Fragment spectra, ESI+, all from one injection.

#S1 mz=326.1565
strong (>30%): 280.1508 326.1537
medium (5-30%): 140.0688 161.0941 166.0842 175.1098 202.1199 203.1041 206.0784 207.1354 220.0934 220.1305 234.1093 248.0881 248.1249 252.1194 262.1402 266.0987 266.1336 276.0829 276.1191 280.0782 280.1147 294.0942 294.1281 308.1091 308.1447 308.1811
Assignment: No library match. No confident formula. Losses from the precursor: H2O to 308.1447, CH2O2 to 280.1508, C2H6O to 280.1147, CH2O2 + H2O to 262.1402. Fragments with one fitting formula: 140.0688 C7H10NO2+. Elutes at 205 s.

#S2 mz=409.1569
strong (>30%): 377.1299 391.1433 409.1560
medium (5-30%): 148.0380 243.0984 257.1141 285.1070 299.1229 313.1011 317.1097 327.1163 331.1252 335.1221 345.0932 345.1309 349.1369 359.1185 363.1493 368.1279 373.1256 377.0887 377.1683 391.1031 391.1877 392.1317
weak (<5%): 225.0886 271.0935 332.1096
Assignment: C19H25N2O8+; most likely C19H24N2O8 as [M+H]+. No structure assigned. Elutes at 185 s.

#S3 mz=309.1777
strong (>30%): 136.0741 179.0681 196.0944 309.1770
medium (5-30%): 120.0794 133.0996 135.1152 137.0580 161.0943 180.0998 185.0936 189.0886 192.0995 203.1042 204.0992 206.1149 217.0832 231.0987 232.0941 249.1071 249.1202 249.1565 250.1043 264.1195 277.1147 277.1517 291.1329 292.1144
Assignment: C16H25N2O4+; most likely C16H24N2O4 as [M+H]+. No structure assigned. Elutes at 205 s.

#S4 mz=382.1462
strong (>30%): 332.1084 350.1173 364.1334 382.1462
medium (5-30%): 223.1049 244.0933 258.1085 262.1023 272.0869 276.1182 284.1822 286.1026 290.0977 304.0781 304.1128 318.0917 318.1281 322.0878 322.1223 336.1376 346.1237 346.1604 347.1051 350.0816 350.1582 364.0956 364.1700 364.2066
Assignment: Best ion formula, uncertain: C18H24NO8+. Another ion of the same compound would help confirm this. Elutes at 188 s.

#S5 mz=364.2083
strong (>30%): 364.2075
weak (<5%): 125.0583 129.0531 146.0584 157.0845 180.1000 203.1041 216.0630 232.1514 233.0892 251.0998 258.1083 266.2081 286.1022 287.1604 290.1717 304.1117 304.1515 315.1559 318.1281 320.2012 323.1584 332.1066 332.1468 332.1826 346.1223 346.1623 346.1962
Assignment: Best ion formula, uncertain: C20H30NO5+. Elutes at 196 s.

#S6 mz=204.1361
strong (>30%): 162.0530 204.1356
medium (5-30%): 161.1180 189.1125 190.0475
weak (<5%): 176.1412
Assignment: Composition C13H18NO+; not identified further. Another ion of the same compound would help confirm this. Elutes at 202 s.

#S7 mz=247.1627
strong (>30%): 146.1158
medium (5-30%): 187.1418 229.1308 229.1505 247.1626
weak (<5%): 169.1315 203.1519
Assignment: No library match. Tentative formulas, best first: C11H23N2O4+, score 0.88. Losses from the precursor: C2H4O2 to 187.1418. Fragments with one fitting formula: 146.1158 C7H16NO2+. Elutes at 178 s.

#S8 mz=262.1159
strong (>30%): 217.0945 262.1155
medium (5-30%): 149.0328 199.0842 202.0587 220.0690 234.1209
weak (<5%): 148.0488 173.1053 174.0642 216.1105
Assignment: Likely Imazapyr, CC(C)C1(C)NC(c2ncccc2C(=O)O)=NC1=O (C13H15N3O3, [M+H]+). Likely class: Carboxylic acids and derivatives. Elutes at 193 s.
Candidates for C13H15N3O3 [M+H]+, with the chance of each: Imazapyr, CC(C)C1(C)NC(c2ncccc2C(=O)O)=NC1=O: 86% | none of these: 14%

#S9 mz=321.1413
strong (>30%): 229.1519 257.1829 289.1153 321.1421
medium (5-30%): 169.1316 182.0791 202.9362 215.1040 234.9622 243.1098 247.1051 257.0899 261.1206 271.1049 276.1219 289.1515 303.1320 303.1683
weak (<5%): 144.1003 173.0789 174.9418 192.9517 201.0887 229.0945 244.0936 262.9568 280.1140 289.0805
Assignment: Composition C16H21N2O5+; not identified further. A better scan would help confirm this. Elutes at 190 s.

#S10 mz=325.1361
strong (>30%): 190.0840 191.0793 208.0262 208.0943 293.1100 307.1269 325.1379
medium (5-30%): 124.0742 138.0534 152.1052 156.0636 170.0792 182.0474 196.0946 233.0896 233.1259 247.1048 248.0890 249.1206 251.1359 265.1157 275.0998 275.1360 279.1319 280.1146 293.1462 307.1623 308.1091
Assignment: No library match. No confident formula. Losses from the precursor: NH3 to 308.1091, CH4O to 293.1100, CH3NO to 280.1146, C2H4O2 to 265.1157. Fragments with one fitting formula: 170.0792 C8H12NO3+, 156.0636 C7H10NO3+, 138.0534 C7H8NO2+. Elutes at 180 s.

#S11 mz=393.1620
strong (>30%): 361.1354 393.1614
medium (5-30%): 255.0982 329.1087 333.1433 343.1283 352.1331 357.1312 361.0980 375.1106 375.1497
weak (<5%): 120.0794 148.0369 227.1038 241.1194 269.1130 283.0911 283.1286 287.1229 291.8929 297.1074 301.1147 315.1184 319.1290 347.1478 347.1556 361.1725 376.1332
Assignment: Best ion formula, uncertain: C19H25N2O7+. Elutes at 199 s.

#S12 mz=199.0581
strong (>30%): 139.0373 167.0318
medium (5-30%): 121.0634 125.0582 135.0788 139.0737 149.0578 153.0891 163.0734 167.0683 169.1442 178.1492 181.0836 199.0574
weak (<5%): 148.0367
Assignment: C9H11O5+; most likely C9H10O5 as [M+H]+. No structure assigned. Elutes at 192 s.

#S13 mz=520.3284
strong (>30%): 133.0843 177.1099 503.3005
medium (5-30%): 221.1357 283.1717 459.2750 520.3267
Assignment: Likely undecaethylene glycol, OCCOCCOCCOCCOCCOCCOCCOCCOCCOCCOCCO (C22H46O12, [M+NH4]+). Likely class: Organooxygen compounds. Elutes at 202 s.
Candidates for C22H46O12 [M+NH4]+, with the chance of each: undecaethylene glycol, OCCOCCOCCOCCOCCOCCOCCOCCOCCOCCOCCO: 83% | none of these: 17%

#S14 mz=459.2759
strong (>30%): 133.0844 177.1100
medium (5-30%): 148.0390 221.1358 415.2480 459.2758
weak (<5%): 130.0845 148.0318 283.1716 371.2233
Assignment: Likely decaethylene glycol, OCCOCCOCCOCCOCCOCCOCCOCCOCCOCCO (C20H42O11, [M+H]+). Elutes at 194 s.
Candidates for C20H42O11 [M+H]+, with the chance of each: decaethylene glycol, OCCOCCOCCOCCOCCOCCOCCOCCOCCOCCO: 83% | none of these: 17%

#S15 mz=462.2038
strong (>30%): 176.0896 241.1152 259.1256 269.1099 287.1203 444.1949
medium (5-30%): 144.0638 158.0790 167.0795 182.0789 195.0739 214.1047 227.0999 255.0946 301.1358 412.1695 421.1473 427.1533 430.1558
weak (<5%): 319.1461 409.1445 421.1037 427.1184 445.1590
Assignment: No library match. Tentative formulas, best first: C19H32N3O10+, score 0.85. Top candidate: [M+H]+ of C19H31N3O10. Losses from the precursor: C8H13NO5 to 259.1256. Fragments with one fitting formula: 167.0795 C8H11N2O2+, 158.0790 C7H12NO3+, 144.0638 C6H10NO3+. Elutes at 195 s.

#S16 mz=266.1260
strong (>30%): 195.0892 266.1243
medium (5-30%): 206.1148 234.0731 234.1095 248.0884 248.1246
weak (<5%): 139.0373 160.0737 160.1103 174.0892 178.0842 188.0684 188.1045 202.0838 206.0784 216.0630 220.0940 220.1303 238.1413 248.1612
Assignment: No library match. Tentative formulas, best first: C16H16N3O+, score 0.08. Elutes at 196 s.

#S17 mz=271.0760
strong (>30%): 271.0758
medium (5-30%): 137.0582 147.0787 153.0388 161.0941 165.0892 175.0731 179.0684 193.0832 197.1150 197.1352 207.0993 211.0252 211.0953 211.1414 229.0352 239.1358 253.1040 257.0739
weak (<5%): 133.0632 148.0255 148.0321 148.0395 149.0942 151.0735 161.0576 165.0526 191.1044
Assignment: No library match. No confident formula. Elutes at 193 s.

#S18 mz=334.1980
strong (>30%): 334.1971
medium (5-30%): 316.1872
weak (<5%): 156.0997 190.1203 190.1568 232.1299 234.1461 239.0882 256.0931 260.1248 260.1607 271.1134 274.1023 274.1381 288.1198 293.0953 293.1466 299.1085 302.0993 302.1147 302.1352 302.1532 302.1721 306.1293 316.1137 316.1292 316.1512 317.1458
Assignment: Composition C19H28NO4+; not identified further. Elutes at 197 s.

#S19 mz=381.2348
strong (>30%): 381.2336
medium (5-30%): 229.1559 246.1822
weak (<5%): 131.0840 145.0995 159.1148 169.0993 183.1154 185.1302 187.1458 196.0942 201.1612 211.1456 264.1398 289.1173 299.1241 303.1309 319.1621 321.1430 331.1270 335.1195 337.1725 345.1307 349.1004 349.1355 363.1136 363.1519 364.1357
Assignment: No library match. No confident formula. Fragments with one fitting formula: 169.0993 C13H13+, 145.0995 C11H13+, 131.0840 C10H11+. Elutes at 178 s.

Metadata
Instrument: Orbitrap Fusion
Preparation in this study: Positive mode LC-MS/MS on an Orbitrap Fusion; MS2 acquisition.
This injection: method: positive mode, MS2, Orbitrap Fusion
Data set: DOM Interlab-LCMS 2021 - lab20
